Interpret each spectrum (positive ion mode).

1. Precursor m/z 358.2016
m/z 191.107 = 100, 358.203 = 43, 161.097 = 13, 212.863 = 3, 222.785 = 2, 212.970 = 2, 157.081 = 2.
Unassigned. Retention 10.5 min.

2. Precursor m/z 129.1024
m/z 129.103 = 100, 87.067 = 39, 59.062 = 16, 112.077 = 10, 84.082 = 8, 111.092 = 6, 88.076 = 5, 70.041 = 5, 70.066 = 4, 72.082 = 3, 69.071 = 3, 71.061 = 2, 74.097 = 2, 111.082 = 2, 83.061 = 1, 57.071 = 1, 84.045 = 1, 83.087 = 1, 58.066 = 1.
Fragments with one fitting formula: 112.077 C6H10NO+, 111.092 C6H11N2+, 88.076 C4H10NO+, 84.082 C5H10N+, 72.082 C4H10N+, 71.061 C3H7N2+, 70.066 C4H8N+, 69.071 C5H9+. Commonly read as 84.082 (lysine or pipecolate immonium), though other structures fit. Retention 8.2 min.

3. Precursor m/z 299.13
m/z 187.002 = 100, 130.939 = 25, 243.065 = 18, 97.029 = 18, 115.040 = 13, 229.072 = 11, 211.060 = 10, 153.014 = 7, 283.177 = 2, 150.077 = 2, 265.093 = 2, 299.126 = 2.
Fragments with one fitting formula: 115.040 C5H7O3+, 97.029 C5H5O2+. Retention 10.5 min.

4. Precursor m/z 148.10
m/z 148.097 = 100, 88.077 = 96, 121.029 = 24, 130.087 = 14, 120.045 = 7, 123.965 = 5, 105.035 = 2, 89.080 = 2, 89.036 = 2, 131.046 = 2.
Unknown. Retention 10.1 min.

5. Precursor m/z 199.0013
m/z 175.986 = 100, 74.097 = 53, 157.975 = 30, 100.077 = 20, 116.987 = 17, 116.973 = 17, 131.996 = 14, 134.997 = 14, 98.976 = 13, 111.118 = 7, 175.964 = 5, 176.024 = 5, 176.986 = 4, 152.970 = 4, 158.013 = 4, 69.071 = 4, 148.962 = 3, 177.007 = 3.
Reads as metal adduct ion. Retention 10.1 min.

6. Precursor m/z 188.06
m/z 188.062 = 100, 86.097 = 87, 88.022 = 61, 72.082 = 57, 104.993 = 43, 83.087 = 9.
Fragments with one fitting formula: 83.087 C6H11+. Retention 7.8 min.

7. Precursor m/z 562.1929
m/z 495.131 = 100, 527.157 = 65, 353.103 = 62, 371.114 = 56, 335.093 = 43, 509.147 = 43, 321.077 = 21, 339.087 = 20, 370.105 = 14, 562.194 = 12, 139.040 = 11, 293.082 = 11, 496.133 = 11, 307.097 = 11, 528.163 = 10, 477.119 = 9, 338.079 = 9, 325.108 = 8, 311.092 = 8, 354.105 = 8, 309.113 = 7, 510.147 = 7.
Fragments with one fitting formula: 139.040 C7H7O3+. Retention 10.4 min.

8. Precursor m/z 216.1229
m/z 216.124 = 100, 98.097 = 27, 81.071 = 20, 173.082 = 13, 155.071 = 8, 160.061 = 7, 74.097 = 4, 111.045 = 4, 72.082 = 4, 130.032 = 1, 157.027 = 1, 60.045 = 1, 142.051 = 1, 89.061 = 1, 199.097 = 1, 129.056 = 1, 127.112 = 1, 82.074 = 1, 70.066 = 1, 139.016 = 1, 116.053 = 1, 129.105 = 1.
Fragments with one fitting formula: 155.071 C8H11O3+, 111.045 C6H7O2+, 98.097 C6H12N+, 81.071 C6H9+, 74.097 C4H12N+, 72.082 C4H10N+. Retention 8.0 min.

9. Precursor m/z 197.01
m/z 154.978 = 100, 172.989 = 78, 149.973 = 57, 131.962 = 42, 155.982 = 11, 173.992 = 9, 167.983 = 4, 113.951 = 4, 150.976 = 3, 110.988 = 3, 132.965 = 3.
Reads as inorganic or metal-containing ion. Retention 9.0 min.

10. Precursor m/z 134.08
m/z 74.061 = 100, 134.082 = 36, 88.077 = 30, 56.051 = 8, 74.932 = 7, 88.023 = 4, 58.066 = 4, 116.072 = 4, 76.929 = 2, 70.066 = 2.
No confident match or formula. Retention 10.5 min.

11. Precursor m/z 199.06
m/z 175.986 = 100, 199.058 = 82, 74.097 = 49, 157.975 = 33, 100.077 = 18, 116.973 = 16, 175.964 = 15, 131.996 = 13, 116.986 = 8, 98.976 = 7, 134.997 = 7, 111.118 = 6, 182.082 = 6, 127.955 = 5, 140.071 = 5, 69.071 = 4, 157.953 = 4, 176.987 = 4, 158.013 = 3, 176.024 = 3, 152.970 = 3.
No confident match or formula. Retention 7.7 min.

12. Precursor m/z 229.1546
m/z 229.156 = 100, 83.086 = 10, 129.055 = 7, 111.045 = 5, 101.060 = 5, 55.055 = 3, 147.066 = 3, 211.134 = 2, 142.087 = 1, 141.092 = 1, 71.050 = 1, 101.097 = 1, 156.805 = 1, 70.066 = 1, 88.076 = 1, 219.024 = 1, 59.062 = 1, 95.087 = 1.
Fragments with one fitting formula: 142.087 C7H12NO2+, 141.092 C8H13O2+, 129.055 C6H9O3+, 111.045 C6H7O2+, 101.097 C6H13O+, 101.060 C5H9O2+, 95.087 C7H11+, 88.076 C4H10NO+, 83.086 C6H11+, 71.050 C4H7O+. Retention 9.6 min.

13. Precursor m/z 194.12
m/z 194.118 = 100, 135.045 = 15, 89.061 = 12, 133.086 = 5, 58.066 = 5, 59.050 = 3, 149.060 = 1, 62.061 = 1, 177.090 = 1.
Fragments with one fitting formula: 89.061 C4H9O2+. Commonly read as 89.061 (polyethylene glycol unit), though other structures fit. Retention 7.9 min.

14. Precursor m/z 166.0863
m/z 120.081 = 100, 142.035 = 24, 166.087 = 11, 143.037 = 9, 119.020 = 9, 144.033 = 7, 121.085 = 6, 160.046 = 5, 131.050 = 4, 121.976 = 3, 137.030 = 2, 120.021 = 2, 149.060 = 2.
Fragments with one fitting formula: 120.081 C8H10N+. Commonly read as 120.081 (phenylalanine immonium), though other structures fit. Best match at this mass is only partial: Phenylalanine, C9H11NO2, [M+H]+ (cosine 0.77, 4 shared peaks). Retention 7.6 min.

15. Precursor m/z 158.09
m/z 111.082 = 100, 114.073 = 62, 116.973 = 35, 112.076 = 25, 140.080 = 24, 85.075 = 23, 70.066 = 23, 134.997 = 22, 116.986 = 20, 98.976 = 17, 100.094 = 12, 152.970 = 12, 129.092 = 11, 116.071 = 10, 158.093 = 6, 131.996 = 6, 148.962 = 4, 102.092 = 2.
Unassigned. Retention 7.3 min.

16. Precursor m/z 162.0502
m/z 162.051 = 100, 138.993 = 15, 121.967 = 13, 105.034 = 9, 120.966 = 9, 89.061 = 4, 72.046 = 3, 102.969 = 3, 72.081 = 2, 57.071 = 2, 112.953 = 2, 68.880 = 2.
No annotation. Retention 8.8 min.

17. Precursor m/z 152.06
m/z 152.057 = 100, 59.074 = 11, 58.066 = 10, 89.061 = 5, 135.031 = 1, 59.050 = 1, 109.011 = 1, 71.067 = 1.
Fragments with one fitting formula: 89.061 C4H9O2+. Commonly read as 89.061 (polyethylene glycol unit), though other structures fit. Retention 7.2 min.

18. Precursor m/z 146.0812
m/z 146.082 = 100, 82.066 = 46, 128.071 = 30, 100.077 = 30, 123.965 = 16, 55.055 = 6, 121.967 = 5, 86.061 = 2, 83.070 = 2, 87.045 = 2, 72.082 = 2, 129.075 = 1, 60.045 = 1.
Fragments with one fitting formula: 128.071 C6H10NO2+, 100.077 C5H10NO+, 86.061 C4H8NO+, 82.066 C5H8N+. Retention 10.7 min.

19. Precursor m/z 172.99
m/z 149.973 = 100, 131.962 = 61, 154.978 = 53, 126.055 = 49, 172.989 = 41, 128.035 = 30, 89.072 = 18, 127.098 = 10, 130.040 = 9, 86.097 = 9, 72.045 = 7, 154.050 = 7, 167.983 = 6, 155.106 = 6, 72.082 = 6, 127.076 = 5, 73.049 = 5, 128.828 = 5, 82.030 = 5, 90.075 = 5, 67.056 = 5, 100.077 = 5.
Reads as iron adduct ion (FeC6H8NNa+). Retention 7.5 min.

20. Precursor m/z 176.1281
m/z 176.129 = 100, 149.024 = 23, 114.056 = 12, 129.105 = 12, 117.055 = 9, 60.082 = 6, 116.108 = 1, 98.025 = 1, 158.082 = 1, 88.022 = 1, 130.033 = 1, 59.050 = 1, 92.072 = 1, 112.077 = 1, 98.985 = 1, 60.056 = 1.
Fragments with one fitting formula: 117.055 C5H9O3+, 116.108 C6H14NO+. Retention 10.4 min.

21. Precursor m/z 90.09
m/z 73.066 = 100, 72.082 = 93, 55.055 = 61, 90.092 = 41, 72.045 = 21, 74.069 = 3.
Unassigned. Retention 8.4 min.

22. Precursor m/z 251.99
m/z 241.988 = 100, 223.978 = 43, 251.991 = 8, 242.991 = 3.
Reads as inorganic or metal-containing ion. Retention 10.3 min.

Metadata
Organism: Avena barbata
Acquired on: Q Exactive
Preparation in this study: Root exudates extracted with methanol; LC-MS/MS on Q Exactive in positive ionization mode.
Method: positive mode, MS/MS, Q Exactive
Time: 12 weeks
Setting: hydroponic culture
Material: root exudate
Extract: methanol
Data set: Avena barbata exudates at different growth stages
Keywords: Plant exudates, LCMS, Avena
Repository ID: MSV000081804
